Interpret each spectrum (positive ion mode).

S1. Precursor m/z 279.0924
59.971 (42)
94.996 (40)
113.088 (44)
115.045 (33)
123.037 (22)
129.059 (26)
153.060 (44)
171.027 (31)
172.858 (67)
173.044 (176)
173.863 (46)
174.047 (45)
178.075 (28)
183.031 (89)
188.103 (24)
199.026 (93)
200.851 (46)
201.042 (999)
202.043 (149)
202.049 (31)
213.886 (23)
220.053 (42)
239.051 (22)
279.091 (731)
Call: Likely Triphenylphosphine oxide, O=P(c1ccccc1)(c1ccccc1)c1ccccc1 (C18H15OP, [M+H]+). Some main peaks are unassigned, so the spectrum may be mixed. Retention time: 642 s. CE 15.

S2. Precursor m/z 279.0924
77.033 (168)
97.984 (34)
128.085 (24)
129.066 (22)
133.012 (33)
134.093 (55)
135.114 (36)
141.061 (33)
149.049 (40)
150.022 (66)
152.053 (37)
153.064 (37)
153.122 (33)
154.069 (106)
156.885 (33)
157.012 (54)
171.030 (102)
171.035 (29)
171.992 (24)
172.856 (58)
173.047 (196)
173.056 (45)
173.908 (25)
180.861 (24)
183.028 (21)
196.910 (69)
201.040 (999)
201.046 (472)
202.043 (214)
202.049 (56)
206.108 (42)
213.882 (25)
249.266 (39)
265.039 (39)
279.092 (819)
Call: Neutral losses: C6H6 to 201.046. The ion is C18H16OP+. A better scan would help confirm this. Some main peaks are unassigned, so the spectrum may be mixed. Retention time: 642 s. CE 15.

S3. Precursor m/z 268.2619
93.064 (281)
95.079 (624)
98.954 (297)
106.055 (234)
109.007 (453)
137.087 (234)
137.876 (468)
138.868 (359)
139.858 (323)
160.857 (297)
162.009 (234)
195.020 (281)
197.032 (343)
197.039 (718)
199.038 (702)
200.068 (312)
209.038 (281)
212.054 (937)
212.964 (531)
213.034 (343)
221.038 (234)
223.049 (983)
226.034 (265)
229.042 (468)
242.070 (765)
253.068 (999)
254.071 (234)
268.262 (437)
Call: Ion formula probably C17H34NO+. A better scan would help confirm this. Some main peaks are unassigned, so the spectrum may be mixed. Retention time: 644 s. CE 15.

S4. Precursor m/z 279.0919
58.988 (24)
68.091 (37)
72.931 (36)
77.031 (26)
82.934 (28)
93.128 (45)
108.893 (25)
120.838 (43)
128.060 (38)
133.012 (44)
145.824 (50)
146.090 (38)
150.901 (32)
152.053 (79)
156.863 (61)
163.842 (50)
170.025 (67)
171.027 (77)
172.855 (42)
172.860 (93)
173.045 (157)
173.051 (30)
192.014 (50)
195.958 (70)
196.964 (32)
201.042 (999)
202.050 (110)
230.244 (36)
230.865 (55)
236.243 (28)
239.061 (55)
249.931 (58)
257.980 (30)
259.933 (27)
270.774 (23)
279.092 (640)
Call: Ion formula probably C18H16OP+. Some main peaks are unassigned, so the spectrum may be mixed. Retention time: 645 s. CE 15.

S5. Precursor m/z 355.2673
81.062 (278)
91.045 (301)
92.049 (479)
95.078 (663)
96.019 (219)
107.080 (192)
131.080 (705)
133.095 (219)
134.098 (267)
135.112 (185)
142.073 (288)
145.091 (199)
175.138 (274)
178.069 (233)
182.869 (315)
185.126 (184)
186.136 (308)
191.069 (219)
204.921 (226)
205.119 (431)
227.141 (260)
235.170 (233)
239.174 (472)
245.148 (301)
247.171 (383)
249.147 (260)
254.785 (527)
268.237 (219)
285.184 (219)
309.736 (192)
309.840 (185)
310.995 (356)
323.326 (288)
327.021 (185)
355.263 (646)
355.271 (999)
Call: Not annotated. Retention time: 645 s. CE 15.

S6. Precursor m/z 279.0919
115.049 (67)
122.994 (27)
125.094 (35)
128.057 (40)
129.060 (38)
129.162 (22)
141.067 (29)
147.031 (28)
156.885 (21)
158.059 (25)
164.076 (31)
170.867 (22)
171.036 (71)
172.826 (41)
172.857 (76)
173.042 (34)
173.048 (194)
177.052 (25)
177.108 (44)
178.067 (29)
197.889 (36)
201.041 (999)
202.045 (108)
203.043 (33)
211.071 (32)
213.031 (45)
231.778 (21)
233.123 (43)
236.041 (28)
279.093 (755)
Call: [M+H]+ of C18H15OP; best candidate, uncertain: Triphenylphosphine oxide, O=P(c1ccccc1)(c1ccccc1)c1ccccc1. Some main peaks are unassigned, so the spectrum may be mixed. Retention time: 645 s. CE 15.

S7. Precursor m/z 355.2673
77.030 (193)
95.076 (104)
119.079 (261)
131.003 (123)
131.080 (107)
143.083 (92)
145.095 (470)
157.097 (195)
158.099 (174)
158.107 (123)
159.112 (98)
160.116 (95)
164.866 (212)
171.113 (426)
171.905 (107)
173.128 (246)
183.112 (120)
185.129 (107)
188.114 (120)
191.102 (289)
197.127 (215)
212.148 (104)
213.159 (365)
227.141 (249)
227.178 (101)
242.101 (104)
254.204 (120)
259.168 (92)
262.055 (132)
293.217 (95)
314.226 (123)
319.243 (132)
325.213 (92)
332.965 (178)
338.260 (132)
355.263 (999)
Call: Neutral losses: 2 H2O to 319.243. Retention time: 645 s. CE 15.

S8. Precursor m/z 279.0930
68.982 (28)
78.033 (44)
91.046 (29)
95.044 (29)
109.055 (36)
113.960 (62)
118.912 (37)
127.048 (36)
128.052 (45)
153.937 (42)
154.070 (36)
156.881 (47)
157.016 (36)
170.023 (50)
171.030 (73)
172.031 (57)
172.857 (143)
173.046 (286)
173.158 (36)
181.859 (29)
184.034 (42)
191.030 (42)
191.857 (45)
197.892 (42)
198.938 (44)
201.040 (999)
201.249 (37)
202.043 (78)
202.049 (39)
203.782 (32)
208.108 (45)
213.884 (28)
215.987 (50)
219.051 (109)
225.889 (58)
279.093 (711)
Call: The ion is C18H16OP+. Some main peaks are unassigned, so the spectrum may be mixed. Retention time: 646 s. CE 15.

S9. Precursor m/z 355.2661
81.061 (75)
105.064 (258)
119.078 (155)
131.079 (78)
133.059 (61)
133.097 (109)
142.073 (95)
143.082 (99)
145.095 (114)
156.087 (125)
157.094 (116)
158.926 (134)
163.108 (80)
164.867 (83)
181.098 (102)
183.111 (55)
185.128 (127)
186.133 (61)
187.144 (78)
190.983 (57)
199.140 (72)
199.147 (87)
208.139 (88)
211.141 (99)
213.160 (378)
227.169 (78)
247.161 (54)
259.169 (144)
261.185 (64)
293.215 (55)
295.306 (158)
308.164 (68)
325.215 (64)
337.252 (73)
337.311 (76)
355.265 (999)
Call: Neutral losses: H2O to 337.252. Retention time: 647 s. CE 15.

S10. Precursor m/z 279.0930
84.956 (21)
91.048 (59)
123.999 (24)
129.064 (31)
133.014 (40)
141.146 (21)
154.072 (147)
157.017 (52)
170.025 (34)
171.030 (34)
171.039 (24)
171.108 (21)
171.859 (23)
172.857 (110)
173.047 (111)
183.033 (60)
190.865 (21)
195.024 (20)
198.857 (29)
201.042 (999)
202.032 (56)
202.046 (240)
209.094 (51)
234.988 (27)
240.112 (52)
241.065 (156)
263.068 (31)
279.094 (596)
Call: The ion is C18H16OP+. A better scan would help confirm this. Some main peaks are unassigned, so the spectrum may be mixed. Retention time: 647 s. CE 15.

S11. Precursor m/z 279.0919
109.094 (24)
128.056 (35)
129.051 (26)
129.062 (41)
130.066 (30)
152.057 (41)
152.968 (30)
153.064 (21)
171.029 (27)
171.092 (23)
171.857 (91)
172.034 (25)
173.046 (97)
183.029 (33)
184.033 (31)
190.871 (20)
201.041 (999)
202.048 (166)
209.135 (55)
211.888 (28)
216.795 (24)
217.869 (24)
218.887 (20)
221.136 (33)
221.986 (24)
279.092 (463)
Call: Likely Triphenylphosphine oxide, O=P(c1ccccc1)(c1ccccc1)c1ccccc1 (C18H15OP, [M+H]+). Some main peaks are unassigned, so the spectrum may be mixed. Retention time: 648 s. CE 15.

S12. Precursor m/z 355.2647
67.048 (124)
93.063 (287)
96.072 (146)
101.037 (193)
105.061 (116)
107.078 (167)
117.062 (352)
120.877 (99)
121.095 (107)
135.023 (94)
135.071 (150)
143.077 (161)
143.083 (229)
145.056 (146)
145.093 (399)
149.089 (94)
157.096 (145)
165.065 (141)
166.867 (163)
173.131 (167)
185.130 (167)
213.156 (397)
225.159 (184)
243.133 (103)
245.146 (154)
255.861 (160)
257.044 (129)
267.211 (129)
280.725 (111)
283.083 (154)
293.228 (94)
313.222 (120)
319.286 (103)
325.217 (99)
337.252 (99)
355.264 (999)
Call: Neutral losses: H2O to 337.252, HCl to 319.286. Retention time: 648 s. CE 15.

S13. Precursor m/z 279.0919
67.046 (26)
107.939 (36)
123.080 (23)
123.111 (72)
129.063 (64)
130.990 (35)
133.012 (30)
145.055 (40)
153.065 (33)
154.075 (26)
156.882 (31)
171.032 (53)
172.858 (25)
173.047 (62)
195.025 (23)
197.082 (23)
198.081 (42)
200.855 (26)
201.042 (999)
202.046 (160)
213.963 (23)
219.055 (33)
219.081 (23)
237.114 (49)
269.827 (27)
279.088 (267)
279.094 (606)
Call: Likely formula C18H15OP ([M+H]+, ion C18H16OP+). Some main peaks are unassigned, so the spectrum may be mixed. Retention time: 648 s. CE 15.

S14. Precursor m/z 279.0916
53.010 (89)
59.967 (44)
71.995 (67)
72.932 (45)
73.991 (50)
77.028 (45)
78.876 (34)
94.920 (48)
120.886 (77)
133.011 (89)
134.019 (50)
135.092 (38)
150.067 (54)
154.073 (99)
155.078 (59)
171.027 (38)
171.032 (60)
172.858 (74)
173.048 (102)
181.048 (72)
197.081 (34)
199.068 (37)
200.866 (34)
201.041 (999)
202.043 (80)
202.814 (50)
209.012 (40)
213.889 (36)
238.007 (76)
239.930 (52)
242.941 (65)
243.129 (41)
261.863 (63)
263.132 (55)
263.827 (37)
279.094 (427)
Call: Ion formula probably C18H16OP+. Some main peaks are unassigned, so the spectrum may be mixed. Retention time: 648 s. CE 15.

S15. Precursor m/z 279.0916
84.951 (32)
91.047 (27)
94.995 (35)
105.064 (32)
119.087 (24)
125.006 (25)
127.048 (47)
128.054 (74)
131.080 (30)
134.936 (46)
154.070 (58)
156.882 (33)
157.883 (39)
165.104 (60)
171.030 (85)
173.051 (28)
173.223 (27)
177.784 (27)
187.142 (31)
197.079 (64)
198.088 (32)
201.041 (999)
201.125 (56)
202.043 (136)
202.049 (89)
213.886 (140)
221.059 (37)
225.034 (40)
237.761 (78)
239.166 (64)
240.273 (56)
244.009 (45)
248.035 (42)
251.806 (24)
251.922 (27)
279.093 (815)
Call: The ion is C18H16OP+. Some main peaks are unassigned, so the spectrum may be mixed. Retention time: 648 s. CE 15.

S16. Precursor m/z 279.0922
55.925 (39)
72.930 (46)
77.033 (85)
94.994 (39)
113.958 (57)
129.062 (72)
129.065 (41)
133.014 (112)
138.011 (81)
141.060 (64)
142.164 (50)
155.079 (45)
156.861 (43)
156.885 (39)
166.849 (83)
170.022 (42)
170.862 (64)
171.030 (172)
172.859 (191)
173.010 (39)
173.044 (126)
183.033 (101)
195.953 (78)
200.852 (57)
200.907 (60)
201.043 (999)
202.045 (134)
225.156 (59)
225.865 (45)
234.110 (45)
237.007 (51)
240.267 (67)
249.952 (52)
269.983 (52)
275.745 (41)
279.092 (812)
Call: Neutral losses: C6H6 to 201.043. Ion formula probably C18H16OP+. Some main peaks are unassigned, so the spectrum may be mixed. Retention time: 649 s. CE 15.

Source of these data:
Mass spectrometer: Waters SYNAPT G2-S
